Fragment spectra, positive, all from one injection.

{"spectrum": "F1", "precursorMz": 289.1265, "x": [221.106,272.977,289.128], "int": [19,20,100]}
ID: Ion formula probably C14H17N4O3+. A better scan would help confirm this. Elutes at 9.3 min.

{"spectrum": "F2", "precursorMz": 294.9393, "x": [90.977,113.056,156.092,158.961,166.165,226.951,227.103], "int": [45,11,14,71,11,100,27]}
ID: Reads as salt cluster ion (C4O4F6Na3+). Elutes at 9.3 min.

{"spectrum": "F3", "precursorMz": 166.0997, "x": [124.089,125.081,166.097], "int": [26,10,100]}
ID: Ion formula probably C8H12N3O+. A better scan would help confirm this. Elutes at 9.4 min.

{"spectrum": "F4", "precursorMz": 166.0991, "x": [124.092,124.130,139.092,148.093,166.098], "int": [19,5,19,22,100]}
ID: Ion formula probably C8H12N3O+. A better scan would help confirm this. Elutes at 9.5 min.

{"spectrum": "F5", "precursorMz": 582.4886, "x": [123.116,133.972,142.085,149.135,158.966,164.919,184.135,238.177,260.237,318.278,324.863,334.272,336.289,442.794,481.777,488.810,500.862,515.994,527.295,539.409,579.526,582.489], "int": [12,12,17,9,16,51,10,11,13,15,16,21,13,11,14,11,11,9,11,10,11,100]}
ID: Unassigned. Elutes at 9.6 min.

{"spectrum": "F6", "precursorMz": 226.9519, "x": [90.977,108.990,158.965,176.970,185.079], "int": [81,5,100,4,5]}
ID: Reads as salt cluster ion (C3HO4F3Na3+). A better scan would help confirm this. Elutes at 9.6 min.

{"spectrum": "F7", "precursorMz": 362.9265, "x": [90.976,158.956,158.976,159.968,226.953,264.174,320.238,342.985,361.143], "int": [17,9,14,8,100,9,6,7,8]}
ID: Reads as inorganic or metal-containing ion. A better scan would help confirm this. Elutes at 9.8 min.

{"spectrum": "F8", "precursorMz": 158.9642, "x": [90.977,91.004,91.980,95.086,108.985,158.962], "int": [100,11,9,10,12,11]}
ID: Reads as salt cluster ion (C2H2O4Na3+). Elutes at 9.8 min.

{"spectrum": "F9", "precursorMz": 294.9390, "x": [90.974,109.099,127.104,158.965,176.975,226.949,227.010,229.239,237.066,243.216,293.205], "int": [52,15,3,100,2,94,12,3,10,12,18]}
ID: Reads as salt cluster ion (C4O4F6Na3+). Elutes at 9.9 min.

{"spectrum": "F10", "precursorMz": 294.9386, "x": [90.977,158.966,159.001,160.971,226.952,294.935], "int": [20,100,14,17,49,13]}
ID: Reads as salt cluster ion (C4H4O8Na5+). A better scan would help confirm this. Elutes at 9.9 min.

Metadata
Source: Homo sapiens
MS platform: maXis
Preparation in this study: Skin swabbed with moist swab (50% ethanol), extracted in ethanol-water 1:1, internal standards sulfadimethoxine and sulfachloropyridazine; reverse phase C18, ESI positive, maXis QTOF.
Method: C18 reverse phase, ESI positive, maXis
Extract: ethanol-water 1:1
Material: facial skin swab
Clinical group: healthy
Title: Shiseido skin samples
Keywords: skin, beauty products
Accession: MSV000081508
